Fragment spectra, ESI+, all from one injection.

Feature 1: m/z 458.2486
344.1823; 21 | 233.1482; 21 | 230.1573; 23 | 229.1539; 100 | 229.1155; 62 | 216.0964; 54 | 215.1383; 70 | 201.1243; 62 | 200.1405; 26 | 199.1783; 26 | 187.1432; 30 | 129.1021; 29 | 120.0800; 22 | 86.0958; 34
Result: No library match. Formula: undetermined. Low-mass fragments fit 129.1021 C6H13N2O+, 120.0800 C8H10N+, 86.0958 C5H12N+. Possible markers: 120.0800 (phenylalanine immonium), 86.0958 (leucine or isoleucine immonium). RT 196 s.

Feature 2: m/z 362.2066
215.1412; 32 C13H17N3+• | 201.1235; 50 C9H17N2O3+ | 200.0739; 10 | 184.0985; 15 C12H12N2+• | 183.1125; 16 C9H15N2O2+ | 166.0871; 15 | 156.1003; 31 | 141.1024; 15 C7H13N2O+ | 136.0744; 9 C8H10NO+ | 129.1033; 9 | 121.0832; 12 | 120.0797; 100 C8H10N+ | 110.0713; 15 C5H8N3+ | 86.0962; 25 C5H12N+
Result: Ion C19H28N3O4+, likely [M+H]+ of C19H27N3O4; structure open. RT 206 s.

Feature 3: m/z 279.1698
204.0483; 8 | 159.0941; 7 | 156.0117; 13 | 125.0733; 7 | 124.0874; 37 | 120.0806; 100 C8H10N+ | 115.0504; 8 C4H7N2O2+ | 110.0720; 8 | 108.0458; 34 | 104.0558; 9 | 103.0534; 21 C8H7+ | 95.0611; 7 C5H7N2+ | 92.0502; 17 | 91.0540; 10 C7H7+
Result: [M+H]+ of C15H22N2O3; a weak lead is H-Phe-Leu-OH, CC(C)CC(NC(=O)C(N)Cc1ccccc1)C(=O)O or something close to it. RT 200 s.

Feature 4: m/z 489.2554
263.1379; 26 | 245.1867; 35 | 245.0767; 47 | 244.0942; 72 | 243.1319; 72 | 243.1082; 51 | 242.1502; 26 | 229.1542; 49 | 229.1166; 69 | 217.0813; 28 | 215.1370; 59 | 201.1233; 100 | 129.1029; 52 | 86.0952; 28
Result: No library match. Formula: undetermined. RT 201 s.

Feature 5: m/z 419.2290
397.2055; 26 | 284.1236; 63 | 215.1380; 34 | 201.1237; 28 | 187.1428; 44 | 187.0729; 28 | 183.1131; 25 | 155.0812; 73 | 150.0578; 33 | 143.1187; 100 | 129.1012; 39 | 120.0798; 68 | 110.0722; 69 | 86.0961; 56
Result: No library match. Formula: undetermined. Low-mass fragments fit 155.0812 C7H11N2O2+, 86.0961 C5H12N+. Possible markers: 86.0961 (leucine or isoleucine immonium). RT 200 s.

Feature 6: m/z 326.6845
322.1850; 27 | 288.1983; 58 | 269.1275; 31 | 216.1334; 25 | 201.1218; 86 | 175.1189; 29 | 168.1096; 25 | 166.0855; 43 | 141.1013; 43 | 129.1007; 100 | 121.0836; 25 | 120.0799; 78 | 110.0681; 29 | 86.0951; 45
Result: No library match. Formula: undetermined. Low-mass fragments fit 120.0799 C8H10N+. Possible markers: 120.0799 (phenylalanine immonium). RT 203 s.

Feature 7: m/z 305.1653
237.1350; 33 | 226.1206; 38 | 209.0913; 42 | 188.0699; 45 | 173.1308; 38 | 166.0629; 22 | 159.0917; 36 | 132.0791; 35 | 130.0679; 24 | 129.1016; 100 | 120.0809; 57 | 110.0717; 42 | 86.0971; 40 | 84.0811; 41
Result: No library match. Formula: undetermined. Low-mass fragments fit 159.0917 C10H11N2+, 129.1016 C6H13N2O+, 120.0809 C8H10N+, 84.0811 C5H10N+. Possible markers: 159.0917 (tryptophan immonium), 120.0809 (phenylalanine immonium), 84.0811 (lysine or pipecolate immonium). RT 193 s.

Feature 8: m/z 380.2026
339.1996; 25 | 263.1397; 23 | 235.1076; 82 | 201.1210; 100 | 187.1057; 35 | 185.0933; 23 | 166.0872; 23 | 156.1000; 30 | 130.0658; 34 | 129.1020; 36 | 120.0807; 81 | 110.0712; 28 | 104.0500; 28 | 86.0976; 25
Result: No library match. Formula: undetermined. Low-mass fragments fit 129.1020 C6H13N2O+, 120.0807 C8H10N+, 110.0712 C5H8N3+. Possible markers: 120.0807 (phenylalanine immonium), 110.0712 (histidine immonium). RT 194 s.

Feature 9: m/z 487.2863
244.0955; 51 C14H14NO3+ | 243.1324; 44 C11H19N2O4+ | 243.1076; 65 C9H15N4O4+ | 242.1507; 42 | 226.0802; 46 C7H10N6O3+• | 217.0808; 36 C8H13N2O5+ | 216.0981; 35 C8H14N3O4+ | 215.1383; 48 C10H19N2O3+ | 209.0538; 38 C7H7N5O3+• | 201.1230; 100 C9H17N2O3+ | 197.1282; 47 C10H17N2O2+ | 132.0767; 59 C4H10N3O2+ | 129.1007; 56 | 86.0968; 46 C5H12N+
Result: Ion formula probably C21H39N6O7+. RT 204 s.

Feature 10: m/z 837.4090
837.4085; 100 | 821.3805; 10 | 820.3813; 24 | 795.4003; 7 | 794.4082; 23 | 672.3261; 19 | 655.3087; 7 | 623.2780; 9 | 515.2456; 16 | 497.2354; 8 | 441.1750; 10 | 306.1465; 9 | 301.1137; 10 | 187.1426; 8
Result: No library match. Formula: undetermined. Mass differences fit NH3 to 820.3813, C2H2O to 795.4003. RT 204 s.

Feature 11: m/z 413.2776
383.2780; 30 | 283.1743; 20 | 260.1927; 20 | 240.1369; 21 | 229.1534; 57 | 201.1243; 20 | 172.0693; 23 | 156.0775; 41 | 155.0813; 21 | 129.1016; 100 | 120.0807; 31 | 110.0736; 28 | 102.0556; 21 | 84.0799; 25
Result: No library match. Formula: undetermined. Low-mass fragments fit 155.0813 C7H11N2O2+, 129.1016 C6H13N2O+, 120.0807 C8H10N+. Possible markers: 120.0807 (phenylalanine immonium). RT 205 s.

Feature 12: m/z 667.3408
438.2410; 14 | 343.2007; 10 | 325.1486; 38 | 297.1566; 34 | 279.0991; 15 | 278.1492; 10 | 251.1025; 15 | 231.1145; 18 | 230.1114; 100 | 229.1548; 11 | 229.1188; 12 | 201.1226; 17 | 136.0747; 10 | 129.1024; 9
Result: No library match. Formula: undetermined. Low-mass fragments fit 129.1024 C6H13N2O+. RT 192 s.

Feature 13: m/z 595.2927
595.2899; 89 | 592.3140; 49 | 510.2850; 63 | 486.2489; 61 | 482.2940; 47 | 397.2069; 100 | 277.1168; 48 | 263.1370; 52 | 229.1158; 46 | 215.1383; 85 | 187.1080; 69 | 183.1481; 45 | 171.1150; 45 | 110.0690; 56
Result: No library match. Formula: undetermined. RT 202 s.

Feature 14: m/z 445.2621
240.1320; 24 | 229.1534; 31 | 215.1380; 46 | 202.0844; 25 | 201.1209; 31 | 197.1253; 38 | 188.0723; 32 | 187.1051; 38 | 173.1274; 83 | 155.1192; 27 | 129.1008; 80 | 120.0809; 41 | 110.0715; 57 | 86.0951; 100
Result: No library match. Formula: undetermined. Low-mass fragments fit 120.0809 C8H10N+. Possible markers: 120.0809 (phenylalanine immonium). RT 197 s.

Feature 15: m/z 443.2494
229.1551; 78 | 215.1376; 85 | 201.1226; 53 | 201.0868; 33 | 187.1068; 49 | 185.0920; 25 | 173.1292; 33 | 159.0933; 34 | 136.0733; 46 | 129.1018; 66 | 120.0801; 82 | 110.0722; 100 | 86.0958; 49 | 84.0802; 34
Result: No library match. Formula: undetermined. Low-mass fragments fit 129.1018 C6H13N2O+, 120.0801 C8H10N+, 86.0958 C5H12N+, 84.0802 C5H10N+. Possible markers: 120.0801 (phenylalanine immonium), 86.0958 (leucine or isoleucine immonium), 84.0802 (lysine or pipecolate immonium). RT 200 s.

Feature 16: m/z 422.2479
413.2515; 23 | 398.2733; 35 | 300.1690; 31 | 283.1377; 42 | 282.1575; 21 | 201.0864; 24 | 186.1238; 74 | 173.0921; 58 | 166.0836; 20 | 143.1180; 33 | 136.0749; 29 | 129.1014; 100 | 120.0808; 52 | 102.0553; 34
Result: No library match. Ranked ion formulas (unconfirmed): C18H36N3O8+ 0.08. Low-mass fragments fit 173.0921 C7H13N2O3+, 143.1180 C7H15N2O+, 136.0749 C8H10NO+, 120.0808 C8H10N+. Possible markers: 136.0749 (tyrosine immonium), 120.0808 (phenylalanine immonium). RT 205 s.

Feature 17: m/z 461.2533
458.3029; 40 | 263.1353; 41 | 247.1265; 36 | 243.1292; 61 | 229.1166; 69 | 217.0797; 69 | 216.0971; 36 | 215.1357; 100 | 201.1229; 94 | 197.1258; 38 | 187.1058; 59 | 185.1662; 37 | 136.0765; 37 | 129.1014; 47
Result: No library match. Formula: undetermined. RT 193 s.

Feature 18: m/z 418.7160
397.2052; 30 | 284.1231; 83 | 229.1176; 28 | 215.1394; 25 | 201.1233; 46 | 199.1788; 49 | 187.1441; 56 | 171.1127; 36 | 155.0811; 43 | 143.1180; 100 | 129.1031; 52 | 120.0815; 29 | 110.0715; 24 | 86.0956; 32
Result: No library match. Formula: undetermined. Low-mass fragments fit 171.1127 C8H15N2O2+, 155.0811 C7H11N2O2+, 143.1180 C7H15N2O+, 86.0956 C5H12N+. Possible markers: 86.0956 (leucine or isoleucine immonium). RT 195 s.

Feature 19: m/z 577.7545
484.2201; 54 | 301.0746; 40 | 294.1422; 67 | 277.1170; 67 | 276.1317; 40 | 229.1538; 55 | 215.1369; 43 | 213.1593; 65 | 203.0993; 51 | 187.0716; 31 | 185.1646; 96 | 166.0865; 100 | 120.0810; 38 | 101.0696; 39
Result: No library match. Formula: undetermined. Low-mass fragments fit 120.0810 C8H10N+. Possible markers: 120.0810 (phenylalanine immonium). RT 197 s.

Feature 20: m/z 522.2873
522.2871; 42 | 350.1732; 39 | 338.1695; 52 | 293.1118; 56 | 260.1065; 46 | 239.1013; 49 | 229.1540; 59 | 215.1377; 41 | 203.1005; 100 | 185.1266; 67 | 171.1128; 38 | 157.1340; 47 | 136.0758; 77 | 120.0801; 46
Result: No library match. Formula: undetermined. Low-mass fragments fit 171.1128 C8H15N2O2+, 136.0758 C8H10NO+, 120.0801 C8H10N+. Possible markers: 136.0758 (tyrosine immonium), 120.0801 (phenylalanine immonium). RT 203 s.

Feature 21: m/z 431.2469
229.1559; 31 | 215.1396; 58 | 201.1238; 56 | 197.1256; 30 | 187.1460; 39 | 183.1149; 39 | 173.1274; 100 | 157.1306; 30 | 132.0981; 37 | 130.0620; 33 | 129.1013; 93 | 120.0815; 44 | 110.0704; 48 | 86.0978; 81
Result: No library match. Formula: undetermined. Low-mass fragments fit 110.0704 C5H8N3+. Possible markers: 110.0704 (histidine immonium). RT 199 s.

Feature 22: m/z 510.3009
361.1953; 25 C14H27N5O6+• | 251.1483; 67 C11H23O6+ | 243.1300; 15 C6H19N4O6+ | 242.1492; 24 C11H20N3O3+ | 239.1088; 17 | 223.1549; 85 C11H19N4O+ | 201.1232; 39 C9H17N2O3+ | 197.1272; 30 C10H17N2O2+ | 136.0766; 26 | 132.1009; 16 C6H14NO2+ | 129.1013; 32 C6H13N2O+ | 120.0813; 21 C8H10N+ | 116.0708; 15 C5H10NO2+ | 110.0710; 100 C5H8N3+
Result: Ion C23H40N7O6+, likely [M+H]+ of C23H39N7O6; structure open. RT 191 s.

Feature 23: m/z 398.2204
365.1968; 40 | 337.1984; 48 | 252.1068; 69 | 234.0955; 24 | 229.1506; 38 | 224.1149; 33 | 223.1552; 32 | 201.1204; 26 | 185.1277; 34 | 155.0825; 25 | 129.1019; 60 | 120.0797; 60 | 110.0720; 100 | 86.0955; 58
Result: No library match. Formula: undetermined. Low-mass fragments fit 129.1019 C6H13N2O+. RT 199 s.

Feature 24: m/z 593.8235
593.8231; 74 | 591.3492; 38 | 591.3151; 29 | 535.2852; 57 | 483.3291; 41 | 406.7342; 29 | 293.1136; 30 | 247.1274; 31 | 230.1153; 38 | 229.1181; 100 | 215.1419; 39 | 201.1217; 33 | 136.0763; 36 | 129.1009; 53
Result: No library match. Formula: undetermined. RT 193 s.

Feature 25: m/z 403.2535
253.1666; 22 C14H23NO3+• | 223.1527; 32 C10H23O5+ | 187.1414; 31 | 187.1074; 35 C8H15N2O3+ | 173.1268; 45 | 159.0940; 29 | 143.1176; 100 C7H15N2O+ | 136.0723; 30 | 129.1025; 62 C6H13N2O+ | 120.0796; 75 C8H10N+ | 119.0486; 22 C8H7O+ | 118.0855; 25 C5H12NO2+ | 110.0720; 68 | 86.0958; 67 C5H12N+
Result: Ion C18H35N4O6+, likely [M+H]+ of C18H34N4O6; structure open. This scan alone may not settle the call. RT 195 s.

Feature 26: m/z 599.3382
599.3409; 45 precursor | 486.2514; 41 | 398.2084; 19 | 397.2057; 72 C18H29N4O6+ | 369.2102; 35 C16H33O9+ | 299.1680; 19 | 285.1301; 22 | 284.1243; 100 | 243.1326; 25 C11H19N2O4+ | 215.1369; 25 | 211.1435; 18 C11H19N2O2+ | 197.1277; 36 C10H17N2O2+ | 155.0804; 20 C7H11N2O2+ | 129.1020; 36 C6H13N2O+
Result: Ion C27H47N6O9+, likely [M+H]+ of C27H46N6O9; structure open. RT 194 s.

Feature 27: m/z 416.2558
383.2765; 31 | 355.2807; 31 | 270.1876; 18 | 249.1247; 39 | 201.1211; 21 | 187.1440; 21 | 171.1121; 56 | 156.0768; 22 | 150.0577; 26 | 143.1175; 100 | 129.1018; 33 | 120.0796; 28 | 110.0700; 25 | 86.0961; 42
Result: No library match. Formula: undetermined. Low-mass fragments fit 171.1121 C8H15N2O2+, 143.1175 C7H15N2O+, 129.1018 C6H13N2O+, 86.0961 C5H12N+. Possible markers: 86.0961 (leucine or isoleucine immonium). RT 205 s.

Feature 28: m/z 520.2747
246.1329; 22 C11H20NO5+ | 229.1541; 21 C11H21N2O3+ | 209.1020; 21 | 203.0999; 51 | 201.1227; 21 C9H17N2O3+ | 159.0899; 29 | 157.1309; 26 | 143.1177; 24 C7H15N2O+ | 136.0753; 85 C8H10NO+ | 129.1004; 21 | 124.0870; 34 C6H10N3+ | 120.0796; 100 C8H10N+ | 110.0714; 20 C5H8N3+ | 86.0943; 18
Result: Ion formula probably C25H38N5O7+. This scan alone may not settle the call. RT 203 s.
Structure candidates for C25H37N5O7 [M+H]+, most likely first: 0.09 CCOC(=O)C(NC(=O)CNC(=O)C(Cc1ccccc1)NC(=O)C(CC(C)C)NC(=O)CN)C(C)=O; 0.04 CCC(C)C(NC(=O)C(CC(C)C)NC(=O)O)C(=O)C(=O)NCC(=O)NC(Cc1ccccc1)C(N)=O; 0.87 something else

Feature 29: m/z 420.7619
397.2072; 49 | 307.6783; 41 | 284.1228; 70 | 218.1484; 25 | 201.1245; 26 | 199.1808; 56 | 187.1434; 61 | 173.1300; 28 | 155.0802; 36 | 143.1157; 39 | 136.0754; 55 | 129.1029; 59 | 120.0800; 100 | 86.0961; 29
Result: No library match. Formula: undetermined. Low-mass fragments fit 136.0754 C8H10NO+, 120.0800 C8H10N+, 86.0961 C5H12N+. Possible markers: 136.0754 (tyrosine immonium), 120.0800 (phenylalanine immonium), 86.0961 (leucine or isoleucine immonium). RT 195 s.

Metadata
Species: Homo sapiens
Acquired on: maXis
Clinical group: cystic fibrosis
Method: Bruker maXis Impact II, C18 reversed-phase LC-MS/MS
Extract: ethyl acetate and methanol
Material: sputum
Project: Longitudinal CF Sputum Samples
Keywords: Cystic Fibrosis
